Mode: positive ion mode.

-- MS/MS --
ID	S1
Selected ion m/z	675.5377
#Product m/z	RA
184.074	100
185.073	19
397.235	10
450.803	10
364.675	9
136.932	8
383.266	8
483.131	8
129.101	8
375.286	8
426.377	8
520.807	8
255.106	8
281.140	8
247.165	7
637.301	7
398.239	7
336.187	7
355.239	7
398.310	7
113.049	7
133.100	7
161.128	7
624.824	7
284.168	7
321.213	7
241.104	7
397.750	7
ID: Likely the lipid SM 32:1;O2 (C37H75N2O6P, [M+H]+). (p = 0.76). Retention 717 s.
Annotated peaks: m/z 133.100 C10H13+ | m/z 161.128 C7H17N2O2+ | m/z 184.074 C5H15NO4P+ | m/z 383.266 C17H40N2O5P+

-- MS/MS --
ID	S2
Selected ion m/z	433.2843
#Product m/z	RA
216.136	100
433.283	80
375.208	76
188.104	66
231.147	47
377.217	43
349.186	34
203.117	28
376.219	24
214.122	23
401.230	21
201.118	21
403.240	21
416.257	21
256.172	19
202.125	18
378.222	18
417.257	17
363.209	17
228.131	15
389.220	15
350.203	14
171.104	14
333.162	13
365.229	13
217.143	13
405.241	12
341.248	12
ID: Ion formula probably C28H37N2O2+. This scan alone may not settle the call. Some main peaks are unassigned, so the spectrum may be mixed. Retention 721 s.

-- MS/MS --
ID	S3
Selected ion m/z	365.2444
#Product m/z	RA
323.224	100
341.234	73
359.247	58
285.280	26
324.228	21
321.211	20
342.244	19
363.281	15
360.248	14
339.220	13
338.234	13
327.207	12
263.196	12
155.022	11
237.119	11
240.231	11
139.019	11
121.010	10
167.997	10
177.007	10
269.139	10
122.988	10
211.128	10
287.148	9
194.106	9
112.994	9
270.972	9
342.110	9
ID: Ion formula C23H34NaO2+; adduct and structure open. Another ion of the same compound would help confirm this. Some main peaks are unassigned, so the spectrum may be mixed. Retention 725 s.

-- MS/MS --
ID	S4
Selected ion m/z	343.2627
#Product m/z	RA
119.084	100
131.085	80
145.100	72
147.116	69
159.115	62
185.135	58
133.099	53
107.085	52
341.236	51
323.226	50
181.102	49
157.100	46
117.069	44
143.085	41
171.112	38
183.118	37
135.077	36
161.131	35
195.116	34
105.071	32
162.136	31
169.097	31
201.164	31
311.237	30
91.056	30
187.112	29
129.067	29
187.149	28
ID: A weak lead: FA 22:6 methyl ester, C23H34O2, [M+H]+. (p = 0.57). Retention 725 s.
Annotated peaks: m/z 105.071 C8H9+ | m/z 107.085 C8H11+ | m/z 117.069 C9H9+ | m/z 119.084 C9H11+ | m/z 131.085 C10H11+ | m/z 143.085 C11H11+ | m/z 147.116 C11H15+ | m/z 159.115 C12H15+ | m/z 181.102 C14H13+ | m/z 183.118 C14H15+ | m/z 187.112 C13H15O+ | m/z 187.149 C14H19+ | m/z 201.164 C15H21+ | m/z 311.237 C22H31O+

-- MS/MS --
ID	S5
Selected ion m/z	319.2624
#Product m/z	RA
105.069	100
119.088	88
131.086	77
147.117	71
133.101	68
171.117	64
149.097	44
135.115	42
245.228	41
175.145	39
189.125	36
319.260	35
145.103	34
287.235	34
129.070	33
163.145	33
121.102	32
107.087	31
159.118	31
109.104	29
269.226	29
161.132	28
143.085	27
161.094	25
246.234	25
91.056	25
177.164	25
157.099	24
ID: A weak lead: FA 20:4 methyl ester, C21H34O2, [M+H]+. (p = 0.58). Retention 733 s.
Annotated peaks: m/z 105.069 C8H9+ | m/z 121.102 C9H13+ | m/z 129.070 C10H9+ | m/z 131.086 C10H11+ | m/z 133.101 C10H13+ | m/z 143.085 C11H11+ | m/z 147.117 C11H15+ | m/z 149.097 C10H13O+ | m/z 161.132 C12H17+ | m/z 171.117 C13H15+ | m/z 177.164 C13H21+ | m/z 245.228 C18H29+ | m/z 269.226 C20H29+ | m/z 287.235 C20H31O+ | m/z 319.260 C21H35O2+ (precursor)

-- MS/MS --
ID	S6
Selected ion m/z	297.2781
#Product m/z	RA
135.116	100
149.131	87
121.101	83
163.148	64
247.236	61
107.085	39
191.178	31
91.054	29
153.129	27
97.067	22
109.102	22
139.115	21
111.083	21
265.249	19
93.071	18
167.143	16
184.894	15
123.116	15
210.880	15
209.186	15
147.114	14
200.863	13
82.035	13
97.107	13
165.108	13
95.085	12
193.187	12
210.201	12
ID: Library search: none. No confident formula. Low-mass fragments fit 109.102 C8H13+, 91.054 C7H7+. Possible markers: 91.054 (benzyl or tropylium). Retention 765 s.

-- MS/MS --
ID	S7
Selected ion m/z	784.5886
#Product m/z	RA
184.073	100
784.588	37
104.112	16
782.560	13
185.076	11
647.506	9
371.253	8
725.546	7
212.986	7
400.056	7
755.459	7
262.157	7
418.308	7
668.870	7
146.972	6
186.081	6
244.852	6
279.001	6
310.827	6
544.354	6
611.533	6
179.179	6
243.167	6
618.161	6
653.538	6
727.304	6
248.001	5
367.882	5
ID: Likely formula C44H82NO8P ([M+H]+, ion C44H83NO8P+). Class: Glycerophospholipids. (p = 0.76). Retention 774 s.
Annotated peaks: m/z 179.179 C13H23+ | m/z 184.073 C5H15NO4P+ | m/z 725.546 C42H78O7P+ | m/z 784.588 C44H83NO8P+ (precursor)

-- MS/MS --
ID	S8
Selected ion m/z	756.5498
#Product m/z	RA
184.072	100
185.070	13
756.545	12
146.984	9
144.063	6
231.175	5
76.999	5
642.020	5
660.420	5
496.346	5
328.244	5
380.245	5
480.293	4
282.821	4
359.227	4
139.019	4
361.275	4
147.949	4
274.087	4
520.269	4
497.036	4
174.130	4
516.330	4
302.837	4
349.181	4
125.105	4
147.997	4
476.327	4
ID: Likely formula C42H78NO8P ([M+H]+, ion C42H79NO8P+). (p = 0.76). Retention 783 s.
Annotated peaks: m/z 146.984 C4H4O4P+ | m/z 184.072 C5H15NO4P+ | m/z 231.175 C16H23O+ | m/z 361.275 C23H37O3+ | m/z 380.245 C21H34NO5+ | m/z 756.545 C42H79NO8P+ (precursor)

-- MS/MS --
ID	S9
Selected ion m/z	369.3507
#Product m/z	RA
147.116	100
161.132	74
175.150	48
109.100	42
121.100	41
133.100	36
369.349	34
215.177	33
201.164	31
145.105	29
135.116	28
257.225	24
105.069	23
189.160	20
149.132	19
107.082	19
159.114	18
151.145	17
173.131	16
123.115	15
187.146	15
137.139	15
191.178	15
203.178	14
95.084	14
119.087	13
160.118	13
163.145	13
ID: Tentatively 5beta-cholestane-3alpha,7alpha-diol, CC(C)CCCC(C)C1CCC2C3C(O)CC4CC(O)CCC4(C)C3CCC12C or a related isomer (C27H48O2, [M+H-2H2O]+). (p = 0.51). Retention 790 s.
Annotated peaks: m/z 105.069 C8H9+ | m/z 109.100 C8H13+ | m/z 133.100 C10H13+ | m/z 135.116 C10H15+ | m/z 147.116 C11H15+ | m/z 149.132 C11H17+ | m/z 161.132 C12H17+ | m/z 191.178 C14H23+ | m/z 201.164 C15H21+ | m/z 203.178 C15H23+ | m/z 257.225 C19H29+ | m/z 369.349 C27H45+ (precursor)
Candidates for C27H48O2 [M+H-2H2O]+, with the chance of each: 0.13 5-beta-cholestan-3-beta,6-beta-diol, CC(C)CCCC(C)C1CCC2C3CC(O)C4CC(O)CCC4(C)C3CCC12C | 0.06 CC(C)CCCC(C)C1CCC2C3CCC4CC(O)CC(O)C4(C)C3CCC12C | 0.05 5beta-cholestane-3alpha,7alpha-diol, CC(C)CCCC(C)C1CCC2C3C(O)CC4CC(O)CCC4(C)C3CCC12C | 0.05 5alpha-Hydroxycholesterol, CC(C)CCCC(C)C1CCC2C3CCC4(O)CC(O)CCC4(C)C3CCC12C | 0.71 none of these

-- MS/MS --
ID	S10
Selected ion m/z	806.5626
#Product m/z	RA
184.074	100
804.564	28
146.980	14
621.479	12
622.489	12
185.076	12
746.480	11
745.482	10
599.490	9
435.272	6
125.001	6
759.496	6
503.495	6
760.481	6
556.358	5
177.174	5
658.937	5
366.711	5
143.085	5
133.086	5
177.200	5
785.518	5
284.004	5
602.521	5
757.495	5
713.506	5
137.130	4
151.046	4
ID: Likely the lipid PC 38:6 (C46H80NO8P, [M+H]+). (p = 0.76). Retention 798 s.
Annotated peaks: m/z 125.001 C2H6O4P+ | m/z 143.085 C11H11+ | m/z 184.074 C5H15NO4P+ | m/z 713.506 C40H74O8P+

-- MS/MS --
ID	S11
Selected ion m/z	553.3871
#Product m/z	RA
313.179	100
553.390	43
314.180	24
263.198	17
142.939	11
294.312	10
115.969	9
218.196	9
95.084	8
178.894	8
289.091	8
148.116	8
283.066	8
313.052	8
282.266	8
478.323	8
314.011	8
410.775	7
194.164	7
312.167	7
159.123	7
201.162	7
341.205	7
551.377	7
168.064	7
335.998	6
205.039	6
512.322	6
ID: Tentatively vitamin e succinate, Cc1c(C)c2c(c(C)c1OC(=O)CCC(=O)O)CCC(C)(CCCC(C)CCCC(C)CCCC(C)C)O2 or a related isomer (C33H54O5, [M+Na]+). (p = 0.58). Retention 799 s.
Annotated peaks: m/z 263.198 C15H28NaO2+ | m/z 553.390 C33H54NaO5+ (precursor)
Candidates for C33H54O5 [M+Na]+, with the chance of each: 0.58 vitamin e succinate, Cc1c(C)c2c(c(C)c1OC(=O)CCC(=O)O)CCC(C)(CCCC(C)CCCC(C)CCCC(C)C)O2 | 0.05 CC(=O)Oc1c(C)c(C)c2c(c1C)CC(OC(C)=O)C(C)(CCCC(C)CCCC(C)CCCC(C)C)O2 | 0.37 none of these

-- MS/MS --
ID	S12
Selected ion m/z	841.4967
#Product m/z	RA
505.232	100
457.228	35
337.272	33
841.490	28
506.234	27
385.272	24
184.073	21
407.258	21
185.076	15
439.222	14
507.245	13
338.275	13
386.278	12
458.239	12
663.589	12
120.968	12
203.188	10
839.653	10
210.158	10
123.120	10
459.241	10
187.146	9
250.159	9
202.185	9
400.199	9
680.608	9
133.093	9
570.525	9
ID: Ion formula probably C46H75NaO10P+. Class: Glycerophospholipids. (p = 0.70). Retention 806 s.
Annotated peaks: m/z 120.968 C2H2O4P+ | m/z 507.245 C25H41NaO7P+ | m/z 841.490 C46H75NaO10P+ (precursor)

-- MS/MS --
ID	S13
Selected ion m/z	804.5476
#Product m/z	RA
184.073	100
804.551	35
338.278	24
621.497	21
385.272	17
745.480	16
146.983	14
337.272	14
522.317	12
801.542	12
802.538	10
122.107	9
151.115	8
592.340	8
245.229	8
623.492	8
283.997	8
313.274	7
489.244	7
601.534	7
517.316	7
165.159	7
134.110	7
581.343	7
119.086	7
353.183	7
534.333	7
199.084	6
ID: A weak lead: PC 38:7, C46H78NO8P, [M+H]+. (p = 0.59). Retention 806 s.
Annotated peaks: m/z 119.086 C9H11+ | m/z 146.983 C4H4O4P+ | m/z 184.073 C5H15NO4P+ | m/z 283.997 C10H7NO7P+ | m/z 313.274 C19H37O3+ | m/z 337.272 C21H37O3+ | m/z 522.317 C25H49NO8P+ | m/z 534.333 C30H49NO5P+ | m/z 592.340 C32H51NO7P+ | m/z 745.480 C43H70O8P+ | m/z 804.551 C46H79NO8P+ (precursor)

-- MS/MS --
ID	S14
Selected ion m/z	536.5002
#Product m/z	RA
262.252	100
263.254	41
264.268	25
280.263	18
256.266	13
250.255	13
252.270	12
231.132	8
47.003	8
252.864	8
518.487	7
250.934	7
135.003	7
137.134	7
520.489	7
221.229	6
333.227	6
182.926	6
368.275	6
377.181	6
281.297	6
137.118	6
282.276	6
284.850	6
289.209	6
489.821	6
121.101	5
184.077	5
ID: Likely formula C34H65NO3 ([M+H]+, ion C34H66NO3+). Class: Sphingolipids. (p = 0.80). Retention 808 s.
Annotated peaks: m/z 121.101 C9H13+ | m/z 250.255 C17H32N+ | m/z 252.270 C17H34N+ | m/z 256.266 C16H34NO+ | m/z 262.252 C18H32N+ | m/z 264.268 C18H34N+ | m/z 280.263 C18H34NO+

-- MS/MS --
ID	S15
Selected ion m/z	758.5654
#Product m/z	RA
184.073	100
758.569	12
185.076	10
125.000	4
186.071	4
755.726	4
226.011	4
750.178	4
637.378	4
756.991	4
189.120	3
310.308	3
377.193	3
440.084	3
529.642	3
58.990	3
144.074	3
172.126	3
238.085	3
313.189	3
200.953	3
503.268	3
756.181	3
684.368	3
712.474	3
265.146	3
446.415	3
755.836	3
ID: Likely formula C42H80NO8P ([M+H]+, ion C42H81NO8P+). (p = 0.96). Retention 809 s.
Annotated peaks: m/z 125.000 C2H6O4P+ | m/z 184.073 C5H15NO4P+ | m/z 758.569 C42H81NO8P+ (precursor)

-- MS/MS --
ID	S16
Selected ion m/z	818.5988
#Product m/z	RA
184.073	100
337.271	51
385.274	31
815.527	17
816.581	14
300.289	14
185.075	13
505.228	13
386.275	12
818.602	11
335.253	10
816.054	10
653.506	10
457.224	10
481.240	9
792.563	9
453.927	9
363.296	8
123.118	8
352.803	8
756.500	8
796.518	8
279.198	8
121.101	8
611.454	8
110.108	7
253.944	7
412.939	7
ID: Likely formula C48H84NO7P ([M+H]+, ion C48H85NO7P+). This scan alone may not settle the call. (p = 0.73). Retention 816 s.
Annotated peaks: m/z 121.101 C9H13+ | m/z 123.118 C9H15+ | m/z 184.073 C5H15NO4P+ | m/z 300.289 C18H38NO2+ | m/z 337.271 C21H37O3+ | m/z 653.506 C42H70O3P+ | m/z 818.602 C48H85NO7P+ (precursor)

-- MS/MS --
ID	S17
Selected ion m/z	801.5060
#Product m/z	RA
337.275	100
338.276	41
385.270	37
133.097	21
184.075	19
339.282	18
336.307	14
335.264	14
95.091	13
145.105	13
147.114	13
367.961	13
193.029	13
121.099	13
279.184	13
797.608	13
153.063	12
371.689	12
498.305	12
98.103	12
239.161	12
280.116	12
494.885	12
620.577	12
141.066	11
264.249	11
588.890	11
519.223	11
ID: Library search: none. No confident formula. Retention 817 s.

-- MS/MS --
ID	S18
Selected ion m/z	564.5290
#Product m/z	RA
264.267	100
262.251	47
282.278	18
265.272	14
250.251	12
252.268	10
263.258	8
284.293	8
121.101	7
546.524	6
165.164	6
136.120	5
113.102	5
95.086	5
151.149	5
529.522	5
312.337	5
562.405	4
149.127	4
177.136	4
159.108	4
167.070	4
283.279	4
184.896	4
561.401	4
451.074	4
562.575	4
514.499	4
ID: A weak lead: Cer 36:2;O2, C36H69NO3, [M+H]+. This scan alone may not settle the call. (p = 0.65). Retention 832 s.
Annotated peaks: m/z 95.086 C7H11+ | m/z 121.101 C9H13+ | m/z 151.149 C11H19+ | m/z 165.164 C12H21+ | m/z 167.070 C9H11O3+ | m/z 250.251 C17H32N+ | m/z 252.268 C17H34N+ | m/z 262.251 C18H32N+ | m/z 264.267 C18H34N+ | m/z 282.278 C18H36NO+ | m/z 284.293 C18H38NO+ | m/z 546.524 C36H68NO2+

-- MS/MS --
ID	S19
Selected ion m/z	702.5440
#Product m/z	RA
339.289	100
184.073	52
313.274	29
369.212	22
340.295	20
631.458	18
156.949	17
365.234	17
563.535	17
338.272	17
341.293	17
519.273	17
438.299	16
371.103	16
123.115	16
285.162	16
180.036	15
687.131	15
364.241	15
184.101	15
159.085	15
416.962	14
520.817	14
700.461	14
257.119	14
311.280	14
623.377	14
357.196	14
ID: Ion formula probably C39H77NO7P+. Retention 833 s.

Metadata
MS platform: maXis
Preparation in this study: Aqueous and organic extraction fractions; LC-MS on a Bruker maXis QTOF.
Run type: pooled QC
Dataset: Mouse dataset
Repository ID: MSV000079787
